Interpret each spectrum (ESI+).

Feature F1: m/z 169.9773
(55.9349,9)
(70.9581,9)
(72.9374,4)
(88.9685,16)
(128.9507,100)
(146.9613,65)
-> Reads as inorganic or metal-containing ion. Retention time: 5.8 min.

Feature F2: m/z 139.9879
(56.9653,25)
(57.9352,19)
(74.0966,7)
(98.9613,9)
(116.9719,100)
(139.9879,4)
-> Reads as inorganic or metal-containing ion. Retention time: 5.8 min.

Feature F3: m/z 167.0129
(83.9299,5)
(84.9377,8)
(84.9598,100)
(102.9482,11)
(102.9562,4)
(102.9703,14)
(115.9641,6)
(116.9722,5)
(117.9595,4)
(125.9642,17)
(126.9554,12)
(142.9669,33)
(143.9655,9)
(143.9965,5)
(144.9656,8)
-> Reads as inorganic or metal-containing ion. Retention time: 5.8 min.

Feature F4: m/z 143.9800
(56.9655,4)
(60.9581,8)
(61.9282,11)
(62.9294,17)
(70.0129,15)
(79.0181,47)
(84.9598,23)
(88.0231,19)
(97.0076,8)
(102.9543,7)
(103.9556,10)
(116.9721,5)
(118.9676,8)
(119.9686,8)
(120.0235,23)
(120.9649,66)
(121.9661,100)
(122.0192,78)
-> Reads as inorganic or metal-containing ion. Retention time: 5.8 min.

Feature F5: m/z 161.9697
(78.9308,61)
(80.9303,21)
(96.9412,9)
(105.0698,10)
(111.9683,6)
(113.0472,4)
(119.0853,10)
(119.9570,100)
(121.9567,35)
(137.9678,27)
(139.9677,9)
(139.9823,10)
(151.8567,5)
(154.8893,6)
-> Reads as inorganic or metal-containing ion. Retention time: 5.9 min.

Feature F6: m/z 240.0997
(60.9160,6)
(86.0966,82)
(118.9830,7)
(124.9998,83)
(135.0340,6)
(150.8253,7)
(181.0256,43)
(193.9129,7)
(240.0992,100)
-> [M]+ of C8H19NO5P; a weak lead is C[N+](C)(C)CCOP(=O)(O)OCCC=O or something close to it. Class: Organic phosphoric acids and derivatives. Retention time: 5.9 min.
Peaks: 240.0992 C8H19NO5P+ precursor; 181.0256 C5H10O5P+ loss of C3H9N; 124.9998 C2H6O4P+ loss of C6H13NO; 86.0966 C5H12N+ loss of C3H7O5P
Possible structures (probability): Glycero-3-phosphocholine, C[N+](C)(C)CCOP(=O)([O-])OCC(O)CO as [M+H-H2O]+, p=30%; C[N+](C)(C)CCOP(=O)(O)OCCC=O as [M]+, p=21%; C[N+](C)(C)CCOP(=O)([O-])OCC1CO1 as [M+H]+, p=6%; 2-oxopropyl 2-(trimethylazaniumyl)ethyl phosphate, CC(=O)COP(=O)([O-])OCC[N+](C)(C)C as [M]+, p=6%; something else, p=37%

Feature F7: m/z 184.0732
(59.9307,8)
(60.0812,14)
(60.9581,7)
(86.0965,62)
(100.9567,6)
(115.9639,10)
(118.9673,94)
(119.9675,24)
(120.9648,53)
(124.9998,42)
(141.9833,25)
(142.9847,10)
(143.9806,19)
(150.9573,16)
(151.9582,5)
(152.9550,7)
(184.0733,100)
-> The ion is C5H15NO4P+. Much of the strong signal is not assigned to this ion. Retention time: 5.9 min.

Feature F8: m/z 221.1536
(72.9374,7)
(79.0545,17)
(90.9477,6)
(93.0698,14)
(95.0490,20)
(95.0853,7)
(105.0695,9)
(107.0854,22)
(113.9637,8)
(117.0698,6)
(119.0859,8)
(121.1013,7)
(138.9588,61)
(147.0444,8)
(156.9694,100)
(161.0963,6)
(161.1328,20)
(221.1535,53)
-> Tentative composition C14H21O2+. Much of the strong signal is not assigned to this ion. Retention time: 5.9 min.

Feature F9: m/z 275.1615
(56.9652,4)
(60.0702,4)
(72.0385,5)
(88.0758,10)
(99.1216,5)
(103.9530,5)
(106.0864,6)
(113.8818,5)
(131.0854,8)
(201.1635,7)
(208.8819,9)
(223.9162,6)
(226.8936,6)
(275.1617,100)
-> The ion is C15H24NaO3+. This ion alone may not settle the call. Retention time: 6.0 min.

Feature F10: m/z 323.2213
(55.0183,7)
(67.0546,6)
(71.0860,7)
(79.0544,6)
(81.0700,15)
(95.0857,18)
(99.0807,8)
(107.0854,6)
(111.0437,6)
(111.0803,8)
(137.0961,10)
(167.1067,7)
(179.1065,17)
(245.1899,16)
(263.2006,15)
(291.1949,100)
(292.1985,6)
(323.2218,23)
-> Likely formula C19H30O4 ([M+H]+, ion C19H31O4+). Retention time: 6.0 min.
Peaks: 323.2218 C19H31O4+ precursor; 291.1949 C18H27O3+ loss of CH4O; 263.2006 C17H27O2+ loss of C2H4O2; 245.1899 C17H25O+ loss of C2H6O3; 179.1065 C11H15O2+ loss of C8H16O2; 167.1067 C10H15O2+ loss of C9H16O2; 137.0961 C9H13O+ loss of C10H18O3; 111.0803 C7H11O+; 111.0437 C6H7O2+; 107.0854 C8H11+; 99.0807 C6H11O+; 95.0857 C7H11+; 81.0700 C6H9+; 79.0544 C6H7+; 71.0860 C5H11+; 67.0546 C5H7+; 55.0183 C3H3O+

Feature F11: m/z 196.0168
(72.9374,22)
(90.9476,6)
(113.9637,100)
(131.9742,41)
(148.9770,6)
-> Reads as inorganic or metal-containing ion. Retention time: 6.2 min.

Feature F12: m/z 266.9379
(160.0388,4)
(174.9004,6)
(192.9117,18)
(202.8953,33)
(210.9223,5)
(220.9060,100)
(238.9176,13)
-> Reads as inorganic or metal-containing ion. Retention time: 6.2 min.

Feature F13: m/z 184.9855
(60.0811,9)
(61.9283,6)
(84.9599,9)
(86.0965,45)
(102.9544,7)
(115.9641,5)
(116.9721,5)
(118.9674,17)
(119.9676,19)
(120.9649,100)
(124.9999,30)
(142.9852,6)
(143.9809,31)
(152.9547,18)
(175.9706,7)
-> Reads as inorganic or metal-containing ion. Retention time: 6.2 min.

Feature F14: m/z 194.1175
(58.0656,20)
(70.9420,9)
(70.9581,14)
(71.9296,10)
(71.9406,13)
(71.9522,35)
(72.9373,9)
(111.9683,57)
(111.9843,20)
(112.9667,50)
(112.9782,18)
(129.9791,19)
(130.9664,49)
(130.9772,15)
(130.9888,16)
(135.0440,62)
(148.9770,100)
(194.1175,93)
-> The ion is C11H16NO2+. Much of the strong signal is not assigned to this ion. Retention time: 6.2 min.

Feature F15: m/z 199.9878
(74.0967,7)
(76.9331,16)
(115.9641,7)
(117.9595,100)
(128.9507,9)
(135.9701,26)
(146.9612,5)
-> Reads as inorganic or metal-containing ion. Retention time: 6.2 min.

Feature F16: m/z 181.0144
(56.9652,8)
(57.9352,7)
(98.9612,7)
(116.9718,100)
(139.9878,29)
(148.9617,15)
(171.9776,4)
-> Reads as inorganic or metal-containing ion. Retention time: 6.2 min.

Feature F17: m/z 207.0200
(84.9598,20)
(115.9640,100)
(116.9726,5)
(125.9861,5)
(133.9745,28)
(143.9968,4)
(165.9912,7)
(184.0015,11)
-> Reads as inorganic or metal-containing ion. Retention time: 6.3 min.

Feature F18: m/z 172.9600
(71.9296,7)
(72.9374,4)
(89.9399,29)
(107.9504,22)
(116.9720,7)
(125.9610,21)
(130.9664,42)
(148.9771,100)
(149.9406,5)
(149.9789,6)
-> Reads as inorganic or metal-containing ion. Retention time: 6.3 min.

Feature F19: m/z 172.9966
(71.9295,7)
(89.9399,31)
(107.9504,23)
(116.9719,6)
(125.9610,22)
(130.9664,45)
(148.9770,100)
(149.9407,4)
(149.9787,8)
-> Reads as inorganic or metal-containing ion. Retention time: 6.3 min.

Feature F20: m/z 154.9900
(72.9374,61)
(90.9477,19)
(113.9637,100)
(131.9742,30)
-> Reads as inorganic or metal-containing ion. Retention time: 6.3 min.

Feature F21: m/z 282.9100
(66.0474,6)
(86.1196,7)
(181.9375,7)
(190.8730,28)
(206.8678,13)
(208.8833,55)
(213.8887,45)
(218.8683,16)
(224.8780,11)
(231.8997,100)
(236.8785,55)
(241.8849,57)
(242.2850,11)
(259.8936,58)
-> Reads as inorganic or metal-containing ion. Retention time: 6.3 min.

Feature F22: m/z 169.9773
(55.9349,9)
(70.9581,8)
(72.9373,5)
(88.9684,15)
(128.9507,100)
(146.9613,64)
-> Reads as inorganic or metal-containing ion. Retention time: 6.3 min.

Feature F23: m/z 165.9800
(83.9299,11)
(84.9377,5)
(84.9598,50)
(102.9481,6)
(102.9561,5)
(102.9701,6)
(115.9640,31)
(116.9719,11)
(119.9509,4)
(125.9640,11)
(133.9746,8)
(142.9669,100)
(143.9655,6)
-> Reads as inorganic or metal-containing ion. Retention time: 6.3 min.

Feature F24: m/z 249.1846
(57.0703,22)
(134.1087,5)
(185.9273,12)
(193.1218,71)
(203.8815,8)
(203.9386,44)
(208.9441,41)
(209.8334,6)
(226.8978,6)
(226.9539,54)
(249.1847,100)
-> Likely 3',5'-Bis(tert-butyl)-4'-hydroxyacetophenone, CC(=O)c1cc(C(C)(C)C)c(O)c(C(C)(C)C)c1 (C16H24O2, [M+H]+). Retention time: 6.3 min.

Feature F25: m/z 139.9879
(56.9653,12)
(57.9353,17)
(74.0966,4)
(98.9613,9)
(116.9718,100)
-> Reads as inorganic or metal-containing ion. Retention time: 6.3 min.

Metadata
Sample origin: Mus musculus
Mass spectrometer: Q Exactive
Run details: sex: female; method: C18 reverse phase, positive ESI, Q Exactive; extract: methanol-water (1:1)
Data set: ABX 3D Mouse Plates 17-21
Repository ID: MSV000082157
